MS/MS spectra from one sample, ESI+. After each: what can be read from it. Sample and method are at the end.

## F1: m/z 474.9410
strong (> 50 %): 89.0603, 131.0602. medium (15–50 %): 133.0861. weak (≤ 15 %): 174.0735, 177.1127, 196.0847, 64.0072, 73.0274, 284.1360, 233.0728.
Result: No formula scored well. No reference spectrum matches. tR 722 s.

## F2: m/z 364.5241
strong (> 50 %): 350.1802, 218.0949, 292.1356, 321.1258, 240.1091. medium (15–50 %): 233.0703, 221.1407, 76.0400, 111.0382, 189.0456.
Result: No formula scored well. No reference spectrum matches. tR 675 s.

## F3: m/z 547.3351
strong (> 50 %): 89.0601 [C4H9O2+], 133.0865 [C6H13O3+]. medium (15–50 %): 177.1146. weak (≤ 15 %): 87.0472, 131.0705 [C6H11O3+], 96.0808, 107.0301, 265.1633 [C12H25O6+], 135.1015 [C6H15O3+], 81.0306.
Result: Likely dodecaethylene glycol, OCCOCCOCCOCCOCCOCCOCCOCCOCCOCCOCCOCCO or a close isomer (C24H50O13, [M+H]+). Class: Organooxygen compounds. tR 726 s.
Candidates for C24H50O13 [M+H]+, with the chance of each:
- dodecaethylene glycol, OCCOCCOCCOCCOCCOCCOCCOCCOCCOCCOCCOCCO: 0.41
- something else: 0.59

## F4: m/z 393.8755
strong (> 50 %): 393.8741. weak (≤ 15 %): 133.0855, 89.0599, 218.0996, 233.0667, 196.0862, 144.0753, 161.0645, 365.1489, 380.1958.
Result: No formula scored well. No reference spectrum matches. tR 687 s.

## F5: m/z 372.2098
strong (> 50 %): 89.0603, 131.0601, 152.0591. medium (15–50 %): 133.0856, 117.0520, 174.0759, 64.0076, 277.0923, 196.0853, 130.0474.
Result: No formula scored well. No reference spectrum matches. tR 684 s.

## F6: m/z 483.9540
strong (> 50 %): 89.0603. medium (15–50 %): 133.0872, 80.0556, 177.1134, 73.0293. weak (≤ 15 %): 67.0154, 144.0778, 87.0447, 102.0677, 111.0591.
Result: No formula scored well. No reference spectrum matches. tR 724 s.

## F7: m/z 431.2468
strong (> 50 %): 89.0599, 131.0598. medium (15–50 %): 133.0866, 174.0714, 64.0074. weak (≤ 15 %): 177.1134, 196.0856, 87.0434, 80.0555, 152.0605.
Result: No formula scored well. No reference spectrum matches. tR 706 s.

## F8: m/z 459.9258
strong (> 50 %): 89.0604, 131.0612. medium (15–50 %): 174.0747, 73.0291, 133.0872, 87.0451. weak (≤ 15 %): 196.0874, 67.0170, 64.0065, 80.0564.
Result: No formula scored well. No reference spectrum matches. tR 716 s.

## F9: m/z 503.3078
strong (> 50 %): 89.0594 [C4H9O2+]. medium (15–50 %): 133.0871 [C6H13O3+]. weak (≤ 15 %): 221.1377 [C10H21O5+], 491.8752, 83.0526, 303.1935, 93.0662, 483.8806, 347.2168, 143.9807.
Result: [M+H]+ of C22H46O12, probably undecaethylene glycol, OCCOCCOCCOCCOCCOCCOCCOCCOCCOCCOCCO. Class: Organooxygen compounds. tR 696 s.
Candidates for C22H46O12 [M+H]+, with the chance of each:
- undecaethylene glycol, OCCOCCOCCOCCOCCOCCOCCOCCOCCOCCOCCO: 0.76
- something else: 0.24

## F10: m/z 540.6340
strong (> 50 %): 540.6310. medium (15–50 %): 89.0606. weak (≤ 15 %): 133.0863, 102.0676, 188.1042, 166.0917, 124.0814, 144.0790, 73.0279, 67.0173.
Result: No formula scored well. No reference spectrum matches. tR 738 s.

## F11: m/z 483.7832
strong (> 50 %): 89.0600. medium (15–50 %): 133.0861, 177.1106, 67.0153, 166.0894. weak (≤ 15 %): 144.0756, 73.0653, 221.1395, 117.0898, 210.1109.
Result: No formula scored well. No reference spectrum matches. tR 662 s.

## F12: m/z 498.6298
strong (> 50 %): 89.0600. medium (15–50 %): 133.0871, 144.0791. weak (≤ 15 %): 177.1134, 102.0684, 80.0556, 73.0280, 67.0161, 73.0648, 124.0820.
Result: No formula scored well. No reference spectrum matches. tR 728 s.

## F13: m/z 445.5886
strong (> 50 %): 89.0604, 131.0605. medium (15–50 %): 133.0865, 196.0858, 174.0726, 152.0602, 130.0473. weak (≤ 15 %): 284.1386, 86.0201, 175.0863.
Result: No formula scored well. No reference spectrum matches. tR 711 s.

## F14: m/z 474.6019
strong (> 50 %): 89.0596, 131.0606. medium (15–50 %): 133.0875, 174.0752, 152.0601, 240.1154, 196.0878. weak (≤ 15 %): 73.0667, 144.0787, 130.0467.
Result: No formula scored well. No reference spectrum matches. tR 722 s.

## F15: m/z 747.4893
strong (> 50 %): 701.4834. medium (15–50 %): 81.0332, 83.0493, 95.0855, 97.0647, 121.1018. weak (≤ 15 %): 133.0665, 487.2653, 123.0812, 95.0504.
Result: Neutral losses: CH2O2 to 701.4834. No formula scored well. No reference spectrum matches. tR 671 s.

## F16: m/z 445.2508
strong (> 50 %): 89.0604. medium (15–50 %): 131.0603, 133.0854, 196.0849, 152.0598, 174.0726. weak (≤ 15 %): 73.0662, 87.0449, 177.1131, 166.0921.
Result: No formula scored well. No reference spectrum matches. tR 710 s.

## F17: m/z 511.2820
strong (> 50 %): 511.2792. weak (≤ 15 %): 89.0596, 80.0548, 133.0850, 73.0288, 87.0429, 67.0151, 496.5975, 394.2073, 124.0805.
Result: No formula scored well. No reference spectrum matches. tR 729 s.

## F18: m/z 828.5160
strong (> 50 %): 89.0600 [C4H9O2+], 133.0859 [C6H13O3+]. medium (15–50 %): 177.1119 [C8H17O4+], 87.0446 [C4H7O2+], 83.0496 [C5H7O+]. weak (≤ 15 %): 153.0907 [C9H13O2+], 81.0338 [C5H5O+], 811.4891 [C36H75O19+], 149.0988, 113.0603 [C6H9O2+].
Result: Tentative composition C36H78NO19+. tR 628 s.
Candidates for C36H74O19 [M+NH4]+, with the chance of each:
- OCCOCCOCCOCCOCCOCCOCCOCCOCCOCCOCCOCCOCCOCCOCCOCCOCCOCCO: 0.39
- something else: 0.61

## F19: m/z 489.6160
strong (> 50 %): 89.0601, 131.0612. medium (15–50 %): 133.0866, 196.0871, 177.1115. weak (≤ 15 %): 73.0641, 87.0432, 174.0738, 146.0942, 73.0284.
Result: No formula scored well. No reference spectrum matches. tR 725 s.

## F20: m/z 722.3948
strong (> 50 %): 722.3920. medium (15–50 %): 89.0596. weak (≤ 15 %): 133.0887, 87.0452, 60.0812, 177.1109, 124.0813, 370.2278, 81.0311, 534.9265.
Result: No formula scored well. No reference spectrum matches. tR 721 s.

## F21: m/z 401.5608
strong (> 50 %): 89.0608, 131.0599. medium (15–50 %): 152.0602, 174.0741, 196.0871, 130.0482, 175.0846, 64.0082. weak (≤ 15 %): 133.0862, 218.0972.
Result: No formula scored well. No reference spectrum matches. tR 694 s.

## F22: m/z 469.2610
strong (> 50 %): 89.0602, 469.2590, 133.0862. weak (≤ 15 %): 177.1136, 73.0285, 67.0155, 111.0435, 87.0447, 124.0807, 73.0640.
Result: No formula scored well. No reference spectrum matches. tR 718 s.

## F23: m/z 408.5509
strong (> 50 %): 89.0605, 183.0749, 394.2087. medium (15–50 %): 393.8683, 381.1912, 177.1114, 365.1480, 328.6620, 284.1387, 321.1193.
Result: No formula scored well. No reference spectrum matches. tR 693 s.

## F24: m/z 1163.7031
strong (> 50 %): 89.0601 [C4H9O2+], 133.0867 [C6H13O3+]. medium (15–50 %): 177.1123 [C8H17O4+], 131.0712 [C6H11O3+], 87.0446 [C4H7O2+]. weak (≤ 15 %): 221.1393 [C10H21O5+], 73.0633, 175.0999, 265.1658, 219.1211.
Result: Tentative composition C52H107O27+. tR 693 s.

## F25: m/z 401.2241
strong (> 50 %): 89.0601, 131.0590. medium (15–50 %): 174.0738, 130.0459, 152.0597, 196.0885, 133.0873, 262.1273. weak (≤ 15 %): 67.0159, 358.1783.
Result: No formula scored well. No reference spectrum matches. tR 694 s.

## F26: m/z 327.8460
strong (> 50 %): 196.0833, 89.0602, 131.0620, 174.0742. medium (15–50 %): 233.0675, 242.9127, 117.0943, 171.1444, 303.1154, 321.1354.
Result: No formula scored well. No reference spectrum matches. tR 660 s.

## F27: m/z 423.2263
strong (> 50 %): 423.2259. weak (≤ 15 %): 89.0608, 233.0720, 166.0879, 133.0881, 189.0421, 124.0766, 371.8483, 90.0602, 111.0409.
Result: No formula scored well. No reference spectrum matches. tR 700 s.

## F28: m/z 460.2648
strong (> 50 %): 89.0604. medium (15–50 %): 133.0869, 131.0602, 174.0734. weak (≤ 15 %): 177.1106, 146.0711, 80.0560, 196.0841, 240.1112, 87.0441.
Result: No formula scored well. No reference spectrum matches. tR 716 s.

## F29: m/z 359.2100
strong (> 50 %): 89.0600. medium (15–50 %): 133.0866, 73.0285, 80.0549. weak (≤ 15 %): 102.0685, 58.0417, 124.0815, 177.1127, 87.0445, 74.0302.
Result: Tentative formulas, best first: C18H31O7+ (score 0.12, explains 68%). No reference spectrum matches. tR 679 s.

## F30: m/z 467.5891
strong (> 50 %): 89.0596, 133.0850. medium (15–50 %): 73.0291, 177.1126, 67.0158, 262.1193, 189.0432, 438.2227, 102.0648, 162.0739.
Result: No formula scored well. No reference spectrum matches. tR 717 s.

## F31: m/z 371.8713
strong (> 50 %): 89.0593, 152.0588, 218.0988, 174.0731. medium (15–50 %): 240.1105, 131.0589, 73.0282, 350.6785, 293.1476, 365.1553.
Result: No formula scored well. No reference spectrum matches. tR 681 s.

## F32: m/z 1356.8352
strong (> 50 %): 133.0871 [C6H13O3+], 89.0604 [C4H9O2+], 177.1129 [C8H17O4+]. medium (15–50 %): 1356.8318 [C60H126NO31+ (precursor)], 87.0443 [C4H7O2+], 221.1400 [C10H21O5+], 175.0972 [C8H15O4+], 117.0911 [C6H13O2+]. weak (≤ 15 %): 1339.8059 [C60H123O31+], 219.1231 [C10H19O5+].
Result: Tentative composition C60H126NO31+. tR 715 s.
Candidates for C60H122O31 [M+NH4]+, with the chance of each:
- OCCOCCOCCOCCOCCOCCOCCOCCOCCOCCOCCOCCOCCOCCOCCOCCOCCOCCOCCOCCOCCOCCOCCOCCOCCOCCOCCOCCOCCOCCO: 0.44
- something else: 0.56

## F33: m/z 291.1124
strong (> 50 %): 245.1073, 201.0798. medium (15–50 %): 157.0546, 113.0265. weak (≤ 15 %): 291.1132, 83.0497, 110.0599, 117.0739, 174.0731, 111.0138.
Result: Neutral losses: CH2O2 to 245.1073. Tentative formulas, best first: C10H19N4O4S+ (score 0.33, explains 72%). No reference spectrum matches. tR 630 s.

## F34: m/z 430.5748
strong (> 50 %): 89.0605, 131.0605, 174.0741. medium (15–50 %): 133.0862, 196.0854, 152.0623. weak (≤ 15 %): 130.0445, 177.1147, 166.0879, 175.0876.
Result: No formula scored well. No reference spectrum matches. tR 705 s.

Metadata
Source: Mus musculus
Mass spectrometer: 6545 Q-TOF LC/MS
Sample metadata: material: bronchoalveolar lavage fluid; health: ARDS (acute respiratory distress syndrome); treatment: LPS, no vesicle treatment; extract: chloroform-methanol-water (1:3:1); latitude and longitude as deposited: 40.00 N, 83.02 W
Dataset: Untargeted metabolomics of mice BALF (treatment of ARDS with EVs)
Keywords: BALF, Mouse, ARDS, Lung inflammation, Extracellular vesicles
MassIVE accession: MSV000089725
